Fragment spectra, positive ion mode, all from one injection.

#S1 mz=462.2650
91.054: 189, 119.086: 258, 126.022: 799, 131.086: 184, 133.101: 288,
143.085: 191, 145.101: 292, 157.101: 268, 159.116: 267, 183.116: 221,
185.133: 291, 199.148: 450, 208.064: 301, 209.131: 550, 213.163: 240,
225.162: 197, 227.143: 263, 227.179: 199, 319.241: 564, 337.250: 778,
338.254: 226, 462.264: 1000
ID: Best ion formula, uncertain: C26H40NO4S+. (p = 0.64). RT = 441 s Energy setting: 15.
Fragment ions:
462.264: C26H40NO4S+ (precursor)
319.241: C24H31+ (C2H9NO4S lost)
227.179: C17H23+
227.143: C16H19O+
213.163: C16H21+
209.131: C16H17+
208.064: C7H14NO4S+
199.148: C15H19+
185.133: C14H17+
183.116: C14H15+
159.116: C12H15+
157.101: C12H13+
145.101: C11H13+
143.085: C11H11+
133.101: C10H13+
131.086: C10H11+
126.022: C2H8NO3S+
119.086: C9H11+
91.054: C7H7+

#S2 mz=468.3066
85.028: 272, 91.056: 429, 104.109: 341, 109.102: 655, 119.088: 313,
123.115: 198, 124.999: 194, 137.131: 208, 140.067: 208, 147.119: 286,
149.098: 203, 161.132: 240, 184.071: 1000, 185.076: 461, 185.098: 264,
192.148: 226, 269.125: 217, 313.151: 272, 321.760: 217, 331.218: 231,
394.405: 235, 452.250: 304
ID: Composition C22H47NO7P+; not identified further. A better scan would help confirm this. RT = 491 s Energy setting: 15.

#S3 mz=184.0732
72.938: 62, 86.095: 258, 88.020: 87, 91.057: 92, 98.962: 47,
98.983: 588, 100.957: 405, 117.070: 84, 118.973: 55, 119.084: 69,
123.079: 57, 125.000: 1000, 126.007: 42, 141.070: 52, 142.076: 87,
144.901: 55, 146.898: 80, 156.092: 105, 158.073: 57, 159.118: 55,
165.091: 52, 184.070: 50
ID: Best ion formula, uncertain: C5H15NO4P+. A better scan would help confirm this. RT = 500 s Energy setting: 15.

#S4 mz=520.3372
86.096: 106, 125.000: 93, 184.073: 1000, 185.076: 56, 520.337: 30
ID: Likely the lipid LPC 18:2 (C26H50NO7P, [M+H]+). (p = 0.84). RT = 514 s Energy setting: 15.
Fragment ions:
520.337: C26H51NO7P+ (precursor)
184.073: C5H15NO4P+
125.000: C2H6O4P+
86.096: C5H12N+

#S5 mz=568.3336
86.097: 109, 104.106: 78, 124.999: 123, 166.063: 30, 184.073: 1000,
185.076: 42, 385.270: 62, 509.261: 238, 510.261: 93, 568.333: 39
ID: Likely the lipid LPC 22:6 (C30H50NO7P, [M+H]+). (p = 0.81). RT = 530 s Energy setting: 15.
Fragment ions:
568.333: C30H51NO7P+ (precursor)
385.270: C18H42O6P+ (C12H9NO lost)
184.073: C5H15NO4P+
124.999: C2H6O4P+
104.106: C5H14NO+
86.097: C5H12N+

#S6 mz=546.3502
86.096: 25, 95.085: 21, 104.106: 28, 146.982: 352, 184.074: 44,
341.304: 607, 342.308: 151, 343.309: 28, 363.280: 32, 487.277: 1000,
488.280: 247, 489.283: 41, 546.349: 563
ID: Tentatively the lipid LPC 18:0 (C26H54NO7P, [M+Na]+). (p = 0.53). RT = 566 s Energy setting: 15.
Fragment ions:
546.349: C26H54NNaO7P+ (precursor)
487.277: C23H45NaO7P+ (C3H9N lost)
341.304: C21H41O3+
146.982: C2H5NaO4P+

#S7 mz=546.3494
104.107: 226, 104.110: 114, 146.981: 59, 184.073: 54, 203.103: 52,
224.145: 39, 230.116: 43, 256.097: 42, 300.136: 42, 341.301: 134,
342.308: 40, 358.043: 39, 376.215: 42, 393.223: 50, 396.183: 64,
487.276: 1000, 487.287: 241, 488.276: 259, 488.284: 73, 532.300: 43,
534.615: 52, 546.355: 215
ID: Composition C26H54NNaO7P+; not identified further. A better scan would help confirm this. RT = 584 s Energy setting: 15.

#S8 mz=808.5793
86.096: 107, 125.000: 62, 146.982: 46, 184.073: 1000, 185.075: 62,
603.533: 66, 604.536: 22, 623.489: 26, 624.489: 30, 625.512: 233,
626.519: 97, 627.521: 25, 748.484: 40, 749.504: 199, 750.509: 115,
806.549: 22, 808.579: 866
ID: Best ion formula, uncertain: C44H84NNaO8P+. A better scan would help confirm this. (p = 0.87). RT = 589 s Energy setting: 15.
Fragment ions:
808.579: C44H84NNaO8P+ (precursor)
750.509: C40H74NNaO8P+ (C4H10 lost)
146.982: C2H5NaO4P+
86.096: C5H12N+

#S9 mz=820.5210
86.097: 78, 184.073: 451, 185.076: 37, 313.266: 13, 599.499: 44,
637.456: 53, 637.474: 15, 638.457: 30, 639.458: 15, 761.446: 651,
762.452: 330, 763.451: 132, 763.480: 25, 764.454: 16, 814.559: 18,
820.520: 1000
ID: Best ion formula, uncertain: C42H81KNNaO8P+. Another ion of the same compound would help confirm this. (p = 0.68). RT = 592 s Energy setting: 15.
Fragment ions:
820.520: C42H81KNNaO8P+ (precursor)
761.446: C39H72KNaO8P+ (C3H9N lost)
599.499: C37H68NaO4+
86.097: C5H12N+

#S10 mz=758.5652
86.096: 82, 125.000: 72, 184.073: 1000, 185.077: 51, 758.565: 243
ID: Tentatively the lipid PC 34:2 (C42H80NO8P, [M+H]+). (p = 0.54). RT = 600 s Energy setting: 15.
Fragment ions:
758.565: C42H81NO8P+ (precursor)
184.073: C5H15NO4P+
125.000: C2H6O4P+
86.096: C5H12N+

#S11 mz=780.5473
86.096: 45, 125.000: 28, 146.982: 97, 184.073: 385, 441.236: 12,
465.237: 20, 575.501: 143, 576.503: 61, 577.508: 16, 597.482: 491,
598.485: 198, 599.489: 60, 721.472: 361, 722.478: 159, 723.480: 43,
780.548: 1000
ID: Tentatively the lipid PC 34:2 (C42H80NO8P, [M+Na]+). (p = 0.60). RT = 600 s Energy setting: 15.
Fragment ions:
780.548: C42H80NNaO8P+ (precursor)
465.237: C23H39NaO6P+
146.982: C2H5NaO4P+
86.096: C5H12N+

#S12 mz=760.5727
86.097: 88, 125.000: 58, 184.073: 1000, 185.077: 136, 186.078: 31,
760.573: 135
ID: Tentatively the lipid PC 34:2 (C42H80NO8P, [M+H]+). The selected precursor is its M+2 isotope peak. (p = 0.50). RT = 601 s Energy setting: 15.

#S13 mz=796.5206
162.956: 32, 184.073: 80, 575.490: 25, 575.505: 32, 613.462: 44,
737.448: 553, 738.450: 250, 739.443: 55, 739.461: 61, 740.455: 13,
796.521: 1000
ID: Likely the lipid PC 34:2 (C42H80NO8P, [M+K]+). Another ion of the same compound would help confirm this. (p = 0.82). RT = 604 s Energy setting: 15.
Fragment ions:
796.521: C42H80KNO8P+ (precursor)
737.448: C39H71KO8P+ (C3H9N lost)
162.956: C2H5KO4P+

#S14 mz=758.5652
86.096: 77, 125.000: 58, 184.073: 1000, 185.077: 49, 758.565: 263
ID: Tentatively the lipid PC 34:2 (C42H80NO8P, [M+H]+). (p = 0.54). RT = 608 s Energy setting: 15.
Fragment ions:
758.565: C42H81NO8P+ (precursor)
184.073: C5H15NO4P+
125.000: C2H6O4P+
86.096: C5H12N+

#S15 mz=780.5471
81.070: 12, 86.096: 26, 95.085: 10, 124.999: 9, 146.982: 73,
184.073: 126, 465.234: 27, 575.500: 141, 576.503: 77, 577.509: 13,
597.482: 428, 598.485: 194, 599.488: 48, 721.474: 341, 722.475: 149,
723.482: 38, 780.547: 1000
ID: Tentatively the lipid PC 34:2 (C42H80NO8P, [M+Na]+). (p = 0.60). RT = 609 s Energy setting: 15.
Fragment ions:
780.547: C42H80NNaO8P+ (precursor)
721.474: C39H71NaO8P+ (C3H9N lost)
146.982: C2H5NaO4P+
86.096: C5H12N+

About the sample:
MS platform: Waters SYNAPT G2-S
